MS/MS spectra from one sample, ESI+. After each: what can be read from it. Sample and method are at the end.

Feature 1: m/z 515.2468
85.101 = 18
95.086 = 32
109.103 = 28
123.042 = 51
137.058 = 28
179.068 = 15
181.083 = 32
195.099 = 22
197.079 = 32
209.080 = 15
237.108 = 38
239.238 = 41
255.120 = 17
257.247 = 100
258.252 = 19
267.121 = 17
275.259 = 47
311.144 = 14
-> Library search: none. Formula: undetermined. Fragments with one fitting formula: 95.086 C7H11+, 85.101 C6H13+. Retention 8.3 min.

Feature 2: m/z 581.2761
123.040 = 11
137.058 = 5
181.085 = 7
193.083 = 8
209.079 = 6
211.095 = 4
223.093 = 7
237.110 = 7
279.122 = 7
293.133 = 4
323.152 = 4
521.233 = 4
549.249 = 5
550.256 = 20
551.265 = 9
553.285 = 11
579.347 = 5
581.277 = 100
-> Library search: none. Formula: undetermined. Neutral losses: CH2O to 551.265, CH4O to 549.249. Retention 8.4 min.

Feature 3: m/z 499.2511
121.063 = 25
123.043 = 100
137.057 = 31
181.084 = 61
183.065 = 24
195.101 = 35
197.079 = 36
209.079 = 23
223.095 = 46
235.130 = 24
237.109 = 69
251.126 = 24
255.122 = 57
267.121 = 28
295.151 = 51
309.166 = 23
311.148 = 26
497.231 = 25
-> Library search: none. Formula: undetermined. Retention 9.0 min.

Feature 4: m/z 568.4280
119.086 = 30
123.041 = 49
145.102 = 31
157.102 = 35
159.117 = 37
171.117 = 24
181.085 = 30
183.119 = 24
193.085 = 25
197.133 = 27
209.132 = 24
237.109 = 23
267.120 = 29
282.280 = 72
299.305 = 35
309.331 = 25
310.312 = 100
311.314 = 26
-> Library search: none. Formula: undetermined. Fragments with one fitting formula: 171.117 C13H15+, 159.117 C12H15+, 157.102 C12H13+, 145.102 C11H13+, 119.086 C9H11+. Retention 9.1 min.

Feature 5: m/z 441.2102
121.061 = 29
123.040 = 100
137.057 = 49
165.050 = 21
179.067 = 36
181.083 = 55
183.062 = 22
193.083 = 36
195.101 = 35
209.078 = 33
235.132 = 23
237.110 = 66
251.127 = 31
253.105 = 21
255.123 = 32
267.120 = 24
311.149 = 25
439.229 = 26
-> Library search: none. Formula: undetermined. Retention 8.9 min.

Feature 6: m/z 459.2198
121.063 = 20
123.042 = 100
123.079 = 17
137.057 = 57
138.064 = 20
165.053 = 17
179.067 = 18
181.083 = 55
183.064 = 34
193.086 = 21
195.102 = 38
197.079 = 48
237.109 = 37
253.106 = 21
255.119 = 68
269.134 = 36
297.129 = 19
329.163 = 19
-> Best ion formula, uncertain: C20H36NaO10+. This ion alone may not settle the call. Confidence 0.89. Retention 9.5 min.
Assigned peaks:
123.079: C6H12NaO+
253.106: C11H18NaO5+
269.134: C12H22NaO5+ (C8H14O5 lost)
297.129: C13H22NaO6+ (C7H14O4 lost)

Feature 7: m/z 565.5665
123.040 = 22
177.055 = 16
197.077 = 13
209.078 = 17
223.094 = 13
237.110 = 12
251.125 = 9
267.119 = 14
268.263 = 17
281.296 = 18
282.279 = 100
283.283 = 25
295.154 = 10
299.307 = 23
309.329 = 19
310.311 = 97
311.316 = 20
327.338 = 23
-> Best ion formula, uncertain: C36H73N2O2+. Confidence 0.59. Retention 9.5 min.
Structure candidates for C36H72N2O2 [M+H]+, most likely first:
0.31 N-[2-(hexadecanoylamino)ethyl]octadecanamide, CCCCCCCCCCCCCCCCCC(=O)NCCNC(=O)CCCCCCCCCCCCCCC
0.06 N-[4-(hexadecanoylamino)butyl]hexadecanamide, CCCCCCCCCCCCCCCC(=O)NCCCCNC(=O)CCCCCCCCCCCCCCC
0.63 other
Assigned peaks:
268.263: C17H34NO+
281.296: C18H37N2+
282.279: C18H36NO+
299.307: C18H39N2O+
309.329: C20H41N2+
310.311: C20H40NO+
327.338: C20H43N2O+

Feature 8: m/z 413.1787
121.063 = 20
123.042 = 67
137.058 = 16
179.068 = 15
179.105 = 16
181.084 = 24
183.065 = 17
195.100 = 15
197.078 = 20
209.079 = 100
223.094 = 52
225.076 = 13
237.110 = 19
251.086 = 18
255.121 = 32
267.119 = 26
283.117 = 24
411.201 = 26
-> Likely formula C18H30O9 ([M+Na]+, ion C18H30NaO9+). A better scan would help confirm this. Confidence 0.72. Retention 8.9 min.
Assigned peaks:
179.105: C9H16NaO2+
225.076: C11H13O5+ (C7H17NaO4 lost)

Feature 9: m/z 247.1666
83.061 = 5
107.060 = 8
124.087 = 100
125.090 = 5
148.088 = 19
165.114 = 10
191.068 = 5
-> Best ion formula, uncertain: C12H19N6+. Confidence 0.74. Retention 9.4 min.
Assigned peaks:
83.061: C4H7N2+ (C8H12N4 lost)
107.060: C6H7N2+ (C6H12N4 lost)
124.087: C6H10N3+ (C6H9N3 lost)
148.088: C8H10N3+ (C4H9N3 lost)
165.114: C8H13N4+ (C4H6N2 lost)

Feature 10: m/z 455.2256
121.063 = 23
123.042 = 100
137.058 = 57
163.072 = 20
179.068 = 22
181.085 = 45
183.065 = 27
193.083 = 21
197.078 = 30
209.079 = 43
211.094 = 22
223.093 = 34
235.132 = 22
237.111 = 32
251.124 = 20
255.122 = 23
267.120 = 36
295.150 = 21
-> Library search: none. Ranked ion formulas (unconfirmed): C21H36NaO9+, score 0.17. Retention 9.3 min.

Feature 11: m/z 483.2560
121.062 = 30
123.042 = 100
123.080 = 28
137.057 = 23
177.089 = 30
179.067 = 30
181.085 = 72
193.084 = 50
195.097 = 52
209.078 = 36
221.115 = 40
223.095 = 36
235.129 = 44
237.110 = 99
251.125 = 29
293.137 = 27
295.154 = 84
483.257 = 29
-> Best ion formula, uncertain: C23H40NaO9+. A better scan would help confirm this. Confidence 0.66. Retention 9.2 min.
Assigned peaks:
123.080: C8H11O+
221.115: C11H18NaO3+
251.125: C12H20NaO4+
293.137: C14H22NaO5+ (C9H18O4 lost)
483.257: C23H40NaO9+ precursor

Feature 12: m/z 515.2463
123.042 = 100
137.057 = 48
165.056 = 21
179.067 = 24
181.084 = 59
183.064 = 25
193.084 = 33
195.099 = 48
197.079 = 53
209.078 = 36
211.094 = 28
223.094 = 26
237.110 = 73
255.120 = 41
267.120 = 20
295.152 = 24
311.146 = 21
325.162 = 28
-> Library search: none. Formula: undetermined. Retention 8.9 min.

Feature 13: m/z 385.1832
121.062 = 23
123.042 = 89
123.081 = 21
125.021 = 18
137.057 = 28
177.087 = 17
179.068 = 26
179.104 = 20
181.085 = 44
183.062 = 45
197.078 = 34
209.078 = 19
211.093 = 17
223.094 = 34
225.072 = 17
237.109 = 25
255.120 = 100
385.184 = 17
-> Best ion formula, uncertain: C17H30NaO8+. Confidence 0.60. Retention 8.9 min.
Assigned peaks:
123.081: C8H11O+
125.021: C4H6NaO3+
179.104: C9H16NaO2+
211.093: C9H16NaO4+ (C8H14O4 lost)
225.072: C9H14NaO5+ (C8H16O3 lost)
385.184: C17H30NaO8+ precursor

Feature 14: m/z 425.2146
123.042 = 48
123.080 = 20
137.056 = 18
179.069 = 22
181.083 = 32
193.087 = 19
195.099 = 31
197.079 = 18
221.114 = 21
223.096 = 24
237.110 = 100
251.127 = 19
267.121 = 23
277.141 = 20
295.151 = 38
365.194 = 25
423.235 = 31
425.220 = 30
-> Likely formula C20H34O8 ([M+Na]+, ion C20H34NaO8+). Confidence 0.89. Retention 9.2 min.
Assigned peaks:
123.080: C8H11O+
221.114: C11H18NaO3+
277.141: C14H22NaO4+ (C6H12O4 lost)
365.194: C18H30NaO6+ (C2H4O2 lost)
425.220: C20H34NaO8+ precursor

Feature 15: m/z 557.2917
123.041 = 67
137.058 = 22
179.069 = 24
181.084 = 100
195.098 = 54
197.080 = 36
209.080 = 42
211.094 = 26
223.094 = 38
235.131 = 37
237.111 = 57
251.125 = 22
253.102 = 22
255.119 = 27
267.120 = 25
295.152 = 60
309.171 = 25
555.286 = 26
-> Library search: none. Ranked ion formulas (unconfirmed): C26H46NaO11+, score 0.10. Retention 9.4 min.

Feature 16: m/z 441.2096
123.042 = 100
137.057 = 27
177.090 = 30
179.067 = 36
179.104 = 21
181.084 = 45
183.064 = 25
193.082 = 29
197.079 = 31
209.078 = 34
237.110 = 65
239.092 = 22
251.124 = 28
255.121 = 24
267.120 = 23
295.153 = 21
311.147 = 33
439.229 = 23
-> Likely formula C20H34O9 ([M+Na]+, ion C20H34NaO9+). Confidence 0.84. Retention 9.5 min.
Assigned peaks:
179.104: C9H16NaO2+
239.092: C12H15O5+
251.124: C12H20NaO4+ (C8H14O5 lost)
311.147: C14H24NaO6+ (C6H10O3 lost)

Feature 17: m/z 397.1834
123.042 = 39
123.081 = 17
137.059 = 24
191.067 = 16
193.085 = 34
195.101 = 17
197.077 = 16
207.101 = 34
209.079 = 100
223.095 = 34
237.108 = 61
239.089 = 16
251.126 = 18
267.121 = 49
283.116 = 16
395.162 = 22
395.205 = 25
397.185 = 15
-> Likely formula C18H30O8 ([M+Na]+, ion C18H30NaO8+). Confidence 0.87. Retention 8.9 min.
Assigned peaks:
123.081: C8H11O+
191.067: C9H12NaO3+
239.089: C10H16NaO5+ (C8H14O3 lost)
251.126: C12H20NaO4+ (C6H10O4 lost)
397.185: C18H30NaO8+ precursor

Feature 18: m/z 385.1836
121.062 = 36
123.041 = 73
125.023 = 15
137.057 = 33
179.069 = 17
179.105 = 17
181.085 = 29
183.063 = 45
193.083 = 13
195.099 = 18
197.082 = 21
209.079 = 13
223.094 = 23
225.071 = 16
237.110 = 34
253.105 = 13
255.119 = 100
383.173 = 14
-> Best ion formula, uncertain: C17H30NaO8+. Confidence 0.60. Retention 9.5 min.
Assigned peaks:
125.023: C6H5O3+
179.105: C9H16NaO2+
253.105: C11H18NaO5+ (C6H12O3 lost)

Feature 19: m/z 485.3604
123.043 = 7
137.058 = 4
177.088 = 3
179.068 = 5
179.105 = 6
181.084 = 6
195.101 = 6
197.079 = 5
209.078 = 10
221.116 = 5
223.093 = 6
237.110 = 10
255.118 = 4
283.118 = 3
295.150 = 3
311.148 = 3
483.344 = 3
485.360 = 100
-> Best ion formula, uncertain: C29H50NaO4+. This ion alone may not settle the call. Confidence 0.82. Retention 9.3 min.
Assigned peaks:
179.105: C9H16NaO2+
485.360: C29H50NaO4+ precursor

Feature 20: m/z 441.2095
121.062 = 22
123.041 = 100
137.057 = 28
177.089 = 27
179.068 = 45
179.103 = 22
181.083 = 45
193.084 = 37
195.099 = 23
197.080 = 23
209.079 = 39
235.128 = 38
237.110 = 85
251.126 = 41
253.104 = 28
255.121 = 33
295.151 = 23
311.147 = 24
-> Likely formula C20H34O9 ([M+Na]+, ion C20H34NaO9+). Confidence 0.84. Retention 8.5 min.
Assigned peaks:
179.103: C9H16NaO2+
251.126: C12H20NaO4+ (C8H14O5 lost)
253.104: C11H18NaO5+ (C9H16O4 lost)

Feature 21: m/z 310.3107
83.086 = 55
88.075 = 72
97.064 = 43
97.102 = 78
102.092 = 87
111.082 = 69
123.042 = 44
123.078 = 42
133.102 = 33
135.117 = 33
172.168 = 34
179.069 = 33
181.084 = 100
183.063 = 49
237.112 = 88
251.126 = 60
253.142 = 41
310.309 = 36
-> Best ion formula, uncertain: C20H40NO+. A better scan would help confirm this. Retention 9.0 min.

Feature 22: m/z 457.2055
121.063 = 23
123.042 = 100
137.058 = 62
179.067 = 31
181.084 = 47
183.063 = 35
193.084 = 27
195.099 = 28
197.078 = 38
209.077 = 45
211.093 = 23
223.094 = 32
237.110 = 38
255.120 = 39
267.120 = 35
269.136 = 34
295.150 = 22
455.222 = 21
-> Best ion formula, uncertain: C20H34NaO10+. The call may need more than this one scan. Confidence 0.55. Retention 8.9 min.
Assigned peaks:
211.093: C9H16NaO4+

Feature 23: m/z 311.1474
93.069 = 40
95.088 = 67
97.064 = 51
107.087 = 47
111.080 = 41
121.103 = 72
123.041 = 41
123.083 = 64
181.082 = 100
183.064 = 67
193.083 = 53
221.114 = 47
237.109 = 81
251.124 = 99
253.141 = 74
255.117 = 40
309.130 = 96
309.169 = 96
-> Best ion formula, uncertain: C14H24NaO6+. A better scan would help confirm this. Confidence 0.72. Retention 9.2 min.
Assigned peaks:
97.064: C6H9O+
107.087: C8H11+
111.080: C7H11O+
221.114: C11H18NaO3+ (C3H6O3 lost)
251.124: C12H20NaO4+ (C2H4O2 lost)

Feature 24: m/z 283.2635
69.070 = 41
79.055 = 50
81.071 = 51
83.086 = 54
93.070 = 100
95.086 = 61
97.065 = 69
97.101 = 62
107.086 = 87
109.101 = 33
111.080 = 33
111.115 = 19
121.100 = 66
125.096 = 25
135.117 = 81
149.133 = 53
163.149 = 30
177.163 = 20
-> Likely formula C18H34O2 ([M+H]+, ion C18H35O2+). Class: Fatty Acyls. Confidence 0.85. Retention 8.5 min.
Assigned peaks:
69.070: C5H9+
79.055: C6H7+
81.071: C6H9+
83.086: C6H11+
93.070: C7H9+ (C11H26O2 lost)
95.086: C7H11+ (C11H24O2 lost)
97.065: C6H9O+ (C12H26O lost)
97.101: C7H13+ (C11H22O2 lost)
107.086: C8H11+ (C10H24O2 lost)
109.101: C8H13+ (C10H22O2 lost)
111.080: C7H11O+ (C11H24O lost)
125.096: C8H13O+ (C10H22O lost)
135.117: C10H15+ (C8H20O2 lost)
149.133: C11H17+ (C7H18O2 lost)

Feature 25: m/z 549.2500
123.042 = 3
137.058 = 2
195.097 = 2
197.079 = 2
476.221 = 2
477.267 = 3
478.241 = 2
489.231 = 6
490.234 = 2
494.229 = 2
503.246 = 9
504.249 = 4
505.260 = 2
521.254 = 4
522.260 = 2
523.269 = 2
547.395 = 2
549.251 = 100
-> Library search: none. Formula: undetermined. Neutral losses: CO to 521.254, CO2 to 505.260, CH2O2 to 503.246, C2H4O2 to 489.231. Retention 8.3 min.

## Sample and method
Source: Ceratotherium simum simum
Instrument: maXis
Preparation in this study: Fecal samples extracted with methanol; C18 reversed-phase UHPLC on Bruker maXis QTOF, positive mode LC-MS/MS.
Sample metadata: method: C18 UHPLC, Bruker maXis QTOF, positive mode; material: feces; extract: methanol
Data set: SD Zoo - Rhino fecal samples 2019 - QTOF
Keywords: rhino, transition, fecal metabolome
